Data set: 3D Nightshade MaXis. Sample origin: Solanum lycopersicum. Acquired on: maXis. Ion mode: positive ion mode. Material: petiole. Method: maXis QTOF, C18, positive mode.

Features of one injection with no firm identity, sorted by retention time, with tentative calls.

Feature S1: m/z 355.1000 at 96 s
strong (>30%): 163.0365 [C9H7O3+ caffeoyl acylium]
medium (5-30%): 135.0415 145.0262 [C9H5O2+] 164.0410
ID: Likely Chlorogenic Acid, O=C(C=Cc1ccc(O)c(O)c1)OC1CC(O)(C(=O)O)CC(O)C1O (C16H18O9, [M+H]+).
Ranked candidates for C16H18O9 [M+H]+: Chlorogenic Acid, O=C(C=Cc1ccc(O)c(O)c1)OC1CC(O)(C(=O)O)CC(O)C1O: 0.87 | Cryptochlorogenic acid, O=C(C=Cc1ccc(O)c(O)c1)OC1C(O)CC(O)(C(=O)O)CC1O: 0.04 | something else: 0.09

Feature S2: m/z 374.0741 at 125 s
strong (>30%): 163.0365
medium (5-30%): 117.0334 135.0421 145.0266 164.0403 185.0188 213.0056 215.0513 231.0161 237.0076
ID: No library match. Candidate ion formulas, none certain: C13H17N3O8P+ 0.53. The first would be C13H16N3O8P as [M+H]+. Under C13H17N3O8P+: assigned ions: 231.0161 C7H8N2O5P+, 145.0266 C9H5O2+, 135.0421 C8H7O2+, 117.0334 C8H5O+.

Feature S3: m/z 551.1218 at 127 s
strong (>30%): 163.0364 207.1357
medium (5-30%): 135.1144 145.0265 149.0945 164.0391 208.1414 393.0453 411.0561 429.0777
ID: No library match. No formula scored well.

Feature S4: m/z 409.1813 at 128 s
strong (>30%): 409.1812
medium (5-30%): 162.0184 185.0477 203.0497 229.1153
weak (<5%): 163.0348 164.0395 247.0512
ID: Best ion formula, uncertain: C19H30NaO8+. This scan alone may not settle the call.

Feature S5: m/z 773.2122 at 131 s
strong (>30%): 303.0475 [C15H11O7+]
medium (5-30%): 207.1377 304.0516 305.1140 [C20H17O3+] 357.1045 387.1549 [C25H23O4+] 389.1334 [C24H21O5+] 409.1096 [C19H21O10+] 409.1796 [C21H29O8+] 465.1014
ID: Tentatively CC1OC(OCC2OC(Oc3cc(O)c4c(=O)c(OC5OC(CO)C(O)C(O)C5O)c(-c5ccc(O)c(O)c5)oc4c3)C(O)C(O)C2O)C(O)C(O)C1O or a related isomer (C33H40O21, [M+H]+).

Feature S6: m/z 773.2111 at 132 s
strong (>30%): 303.0477 [C15H11O7+]
medium (5-30%): 304.0503 385.1684 [C15H29O11+] 409.1821 [C21H29O8+] 465.1003 [C21H21O12+] 466.1052
weak (<5%): 357.1021 409.1020 [C26H17O5+] 410.1848
ID: Tentatively CC1OC(OCC2OC(Oc3cc(O)c4c(=O)c(OC5OC(CO)C(O)C(O)C5O)c(-c5ccc(O)c(O)c5)oc4c3)C(O)C(O)C2O)C(O)C(O)C1O or a related isomer (C33H40O21, [M+H]+).

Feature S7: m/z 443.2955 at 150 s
strong (>30%): 175.1158 271.1742 [C12H23N4O3+ (loss of C8H16N2O2)] 443.2944 [precursor]
medium (5-30%): 116.0695 [C5H10NO2+] 127.0406 [C9H5N+•] 128.1035 156.1116 [C7H14N3O+] 158.0883 197.0769 [C6H9N6O2+]
weak (<5%): 157.1051
ID: C20H39N6O5+; most likely C20H38N6O5 as [M+H]+. No structure assigned.

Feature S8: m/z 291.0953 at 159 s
strong (>30%): 130.0632 [C9H8N+ (loss of C5H7NO5)] 159.0892 [C10H11N2+ (loss of C4H4O5)] 170.0584 [C11H8NO+ (loss of C3H7NO4)] 185.0691 [C11H9N2O+ (loss of C3H6O4)] 188.0685 [C11H10NO2+ (loss of C3H5NO3)] 227.0800 [C13H11N2O2+ (loss of CH2O2 + H2O)] 245.0909 [C13H13N2O3+ (loss of CH2O2)]
medium (5-30%): 132.0791 [C9H10N+ (loss of C5H5NO5)] 146.0584 [C9H8NO+ (loss of C5H7NO4)] 184.0732 [C12H10NO+ (loss of C2H5NO4)]
ID: Tentatively Malonyltryptophan, O=C(O)CC(=O)NC(Cc1c[nH]c2ccccc12)C(=O)O (C14H14N2O5, [M+H]+).
Ranked candidates for C14H14N2O5 [M+H]+: Malonyltryptophan, O=C(O)CC(=O)NC(Cc1c[nH]c2ccccc12)C(=O)O: 0.67 | something else: 0.33

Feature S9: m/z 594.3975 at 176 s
strong (>30%): 287.0534 [C15H11O6+]
medium (5-30%): 181.0466 251.1777 [C19H23+] 255.2089 [C19H27+] 288.0556 574.3701 575.3748 576.3857 [C33H54NO7+ (loss of H2O)] 577.3889 592.3795
ID: C33H56NO8+; most likely C33H55NO8 as [M+H]+. No structure assigned. This scan alone may not settle the call.
Ranked candidates for C33H55NO8 [M+H]+: CC1CNC2(OC3CC4C5CCC6CC(OC7OC(CO)C(O)C(O)C7O)CCC6(C)C5CCC4(C)C3C2C)C(O)C1 (in silico): 0.16 | something else: 0.84

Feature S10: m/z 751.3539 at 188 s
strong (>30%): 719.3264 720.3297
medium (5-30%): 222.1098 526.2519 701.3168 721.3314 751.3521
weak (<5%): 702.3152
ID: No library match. Candidate ion formulas, none certain: C44H51N2O9+ 0.09. Neutral losses: CH4O to 719.3264.

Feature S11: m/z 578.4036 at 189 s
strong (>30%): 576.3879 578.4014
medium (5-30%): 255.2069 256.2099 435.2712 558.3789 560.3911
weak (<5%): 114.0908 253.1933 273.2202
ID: C33H56NO7+; most likely C33H55NO7 as [M+H]+. No structure assigned.

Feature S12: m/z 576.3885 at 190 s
strong (>30%): 576.3882 [precursor]
medium (5-30%): 253.1931 [C19H25+] 255.2076 [C19H27+] 558.3763 [C33H52NO6+ (loss of H2O)]
weak (<5%): 114.0892 157.0997 [C12H13+] 254.1962 271.2030 [C19H27O+] 559.3752 560.3862
ID: Tentatively 3beta-{O-glucopyranosyloxy}-22alphaN-spirosol-5-ene, CC1CCC2(NC1)OC1CC3C4CC=C5CC(OC6OC(CO)C(O)C(O)C6O)CCC5(C)C4CCC3(C)C1C2C or a related isomer (C33H53NO7, [M+H]+).
Ranked candidates for C33H53NO7 [M+H]+: 3beta-{O-glucopyranosyloxy}-22alphaN-spirosol-5-ene, CC1CCC2(NC1)OC1CC3C4CC=C5CC(OC6OC(CO)C(O)C(O)C6O)CCC5(C)C4CCC3(C)C1C2C: 0.57 | CC1CC(O)C2C(C)C3C(CC4C5CC=C6CC(OC7OC(CO)C(O)C(O)C7O)CCC6(C)C5CCC43C)N2C1: 0.04 | something else: 0.39

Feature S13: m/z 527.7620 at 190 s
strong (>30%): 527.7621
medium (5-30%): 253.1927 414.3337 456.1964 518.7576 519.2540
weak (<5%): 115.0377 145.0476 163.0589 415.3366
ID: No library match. No formula scored well. Small ions: 115.0377 C5H7O3+.

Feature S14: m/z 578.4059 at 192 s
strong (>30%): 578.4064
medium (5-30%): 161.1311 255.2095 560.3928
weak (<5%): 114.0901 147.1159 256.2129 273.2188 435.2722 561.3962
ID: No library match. Candidate ion formulas, none certain: C33H56NO7+ 0.78. The first would be C33H55NO7 as [M+H]+. Under C33H56NO7+: fragment formulas: 560.3928 C33H54NO6+, 435.2722 C25H39O6+, 273.2188 C19H29O+, 255.2095 C19H27+, 161.1311 C12H17+, 147.1159 C11H15+, 114.0901 C6H12NO+. Neutral losses: H2O to 560.3928.

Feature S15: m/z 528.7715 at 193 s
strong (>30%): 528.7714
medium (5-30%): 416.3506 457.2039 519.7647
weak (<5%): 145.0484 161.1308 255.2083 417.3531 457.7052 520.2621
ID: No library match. No formula scored well. Small ions: 161.1308 C12H17+.

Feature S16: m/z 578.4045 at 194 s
strong (>30%): 578.4040 [precursor]
medium (5-30%): 255.2089 [C19H27+] 560.3931 [C33H54NO6+ (loss of H2O)]
weak (<5%): 147.1153 [C11H15+] 161.1301 [C12H17+] 256.2129 273.2198 [C19H29O+] 435.2720 [C25H39O6+ (loss of C8H17NO)] 561.3950 576.3870
ID: [M+H]+ of C33H55NO7; probably CC1CCC2(NC1)OC1CC3C4CCC5CC(OC6OC(CO)C(O)C(O)C6O)CCC5(C)C4CCC3(C)C1C2C or a near isomer.
Ranked candidates for C33H55NO7 [M+H]+: CC1CCC2(NC1)OC1CC3C4CCC5CC(OC6OC(CO)C(O)C(O)C6O)CCC5(C)C4CCC3(C)C1C2C: 0.70 | something else: 0.30

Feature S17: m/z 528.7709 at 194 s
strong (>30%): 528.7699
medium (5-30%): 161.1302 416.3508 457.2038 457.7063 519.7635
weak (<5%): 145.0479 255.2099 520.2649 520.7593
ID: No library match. No formula scored well.

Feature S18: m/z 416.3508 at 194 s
strong (>30%): 416.3501 [precursor]
medium (5-30%): 161.1297 255.2087 [C19H27+ (loss of C8H19NO2)] 273.2184 [C19H29O+ (loss of C8H17NO)] 398.3395 [C27H44NO+ (loss of H2O)] 414.3331
weak (<5%): 167.0677 274.2228 387.1423 399.3432
ID: Tentatively Tomatidine, CC1CCC2(NC1)OC1CC3C4CCC5CC(O)CCC5(C)C4CCC3(C)C1C2C (C27H45NO2, [M+H]+). This scan alone may not settle the call.
Ranked candidates for C27H45NO2 [M+H]+: Tomatidine, CC1CCC2(NC1)OC1CC3C4CCC5CC(O)CCC5(C)C4CCC3(C)C1C2C: 0.58 | C=C(CN)CCC1OC2CC3C4CCC5CC(O)CCC5(C)C4CCC3(C)C2C1C: 0.04 | CC1=C(CCC(C)CN)OC2CC3C4CCC5CC(O)CCC5(C)C4CCC3(C)C12: 0.03 | something else: 0.35

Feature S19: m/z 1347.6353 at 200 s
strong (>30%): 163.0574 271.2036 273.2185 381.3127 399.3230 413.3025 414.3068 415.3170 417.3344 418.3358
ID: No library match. No formula scored well.

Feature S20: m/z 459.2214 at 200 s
strong (>30%): 109.1006 [C8H13+] 133.0993 [C10H13+] 135.1151 [C10H15+] 175.1469 [C13H19+] 191.1400 193.1571 [C13H21O+] 211.1668 [C13H23O2+]
medium (5-30%): 137.0947 [C9H13O+] 145.0496 212.1709
ID: Tentatively CC1=CC(=O)CC(C)(C)C1CCC(C)OC1OC(COC(=O)CC(=O)O)C(O)C(O)C1O or a related isomer (C22H34O10, [M+H]+).
Ranked candidates for C22H34O10 [M+H]+: CC1=CC(=O)CC(C)(C)C1CCC(C)OC1OC(COC(=O)CC(=O)O)C(O)C(O)C1O: 0.66 | something else: 0.34

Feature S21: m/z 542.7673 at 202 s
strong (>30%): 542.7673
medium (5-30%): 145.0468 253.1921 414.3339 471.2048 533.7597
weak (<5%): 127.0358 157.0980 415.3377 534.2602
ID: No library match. No formula scored well.

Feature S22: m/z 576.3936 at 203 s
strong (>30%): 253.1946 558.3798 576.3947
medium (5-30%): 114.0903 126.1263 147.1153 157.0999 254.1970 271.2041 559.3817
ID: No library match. No formula scored well. Neutral losses: H2O to 558.3798. Small ions: 157.0999 C12H13+, 147.1153 C11H15+, 126.1263 C8H16N+.

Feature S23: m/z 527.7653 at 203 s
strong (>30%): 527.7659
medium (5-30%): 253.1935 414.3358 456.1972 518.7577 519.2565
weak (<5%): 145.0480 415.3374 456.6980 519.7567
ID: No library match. No formula scored well.

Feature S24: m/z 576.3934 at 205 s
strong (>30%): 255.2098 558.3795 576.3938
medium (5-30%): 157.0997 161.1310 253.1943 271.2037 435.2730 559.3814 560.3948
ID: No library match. No formula scored well. Neutral losses: H2O to 558.3795. Small ions: 161.1310 C12H17+, 157.0997 C12H13+.

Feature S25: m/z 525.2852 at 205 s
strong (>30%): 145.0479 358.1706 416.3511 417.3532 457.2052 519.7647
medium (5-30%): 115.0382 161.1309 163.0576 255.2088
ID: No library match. No formula scored well. Small ions: 161.1309 C12H17+, 115.0382 C5H7O3+.

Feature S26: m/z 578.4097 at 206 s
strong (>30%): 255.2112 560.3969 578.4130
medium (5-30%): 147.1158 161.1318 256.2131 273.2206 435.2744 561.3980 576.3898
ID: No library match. No formula scored well. Neutral losses: H2O to 560.3969. Small ions: 161.1318 C12H17+, 147.1158 C11H15+.

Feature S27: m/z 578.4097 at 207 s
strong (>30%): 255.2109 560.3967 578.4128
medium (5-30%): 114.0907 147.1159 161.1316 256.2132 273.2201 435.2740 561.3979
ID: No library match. No formula scored well. Neutral losses: H2O to 560.3967. Small ions: 161.1316 C12H17+, 147.1159 C11H15+, 114.0907 C6H12NO+.

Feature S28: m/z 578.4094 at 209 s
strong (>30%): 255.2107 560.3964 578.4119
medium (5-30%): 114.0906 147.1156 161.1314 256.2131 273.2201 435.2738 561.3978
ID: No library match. No formula scored well. Neutral losses: H2O to 560.3964. Small ions: 161.1314 C12H17+, 147.1156 C11H15+.

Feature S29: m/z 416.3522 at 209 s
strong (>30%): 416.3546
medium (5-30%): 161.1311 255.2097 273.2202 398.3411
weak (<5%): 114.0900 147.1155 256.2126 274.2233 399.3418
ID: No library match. No formula scored well. Neutral losses: H2O to 398.3411. Small ions: 161.1311 C12H17+, 147.1155 C11H15+.

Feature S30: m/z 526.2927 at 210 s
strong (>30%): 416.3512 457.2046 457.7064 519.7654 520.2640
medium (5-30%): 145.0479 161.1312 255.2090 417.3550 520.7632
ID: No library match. No formula scored well. Small ions: 161.1312 C12H17+.

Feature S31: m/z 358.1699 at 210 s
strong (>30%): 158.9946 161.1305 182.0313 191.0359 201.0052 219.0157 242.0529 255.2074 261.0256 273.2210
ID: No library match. No formula scored well. Small ions: 161.1305 C12H17+.

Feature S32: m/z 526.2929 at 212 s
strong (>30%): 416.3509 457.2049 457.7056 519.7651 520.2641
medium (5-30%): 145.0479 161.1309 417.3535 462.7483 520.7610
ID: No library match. No formula scored well. Small ions: 161.1309 C12H17+.

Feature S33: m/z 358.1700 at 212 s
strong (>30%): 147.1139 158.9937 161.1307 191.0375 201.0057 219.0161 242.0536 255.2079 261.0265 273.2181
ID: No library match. No formula scored well. Small ions: 161.1307 C12H17+.

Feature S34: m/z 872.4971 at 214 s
strong (>30%): 872.4965 [precursor]
medium (5-30%): 114.0899 [C6H12NO+] 145.0470 147.1161 [C11H15+] 255.2091 [C19H27+] 273.2185 [C19H29O+] 416.3506 [C27H46NO2+] 417.3533 854.4810 [C44H72NO15+ (loss of H2O)] 855.4832
ID: C44H74NO16+; most likely C44H73NO16 as [M+H]+. No structure assigned.
Ranked candidates for C44H73NO16 [M+H]+: CC1CCC2(NC1)OC1CC3C4CCC5CC(OC6OC(CO)C(OC7OC(CO)C(O)C(O)C7OC7OCC(O)C(O)C7O)C(O)C6O)CCC5(C)C4CCC3(C)C1C2C: 0.07 | CC1CCC2(NC1)OC1CC3C4CCC5CC(OC6OC(CO)C(O)C(OC7OCC(O)C(O)C7O)C6OC6OC(CO)C(O)C(O)C6O)CCC5(C)C4CCC3(C)C1C2C (in silico): 0.03 | something else: 0.90
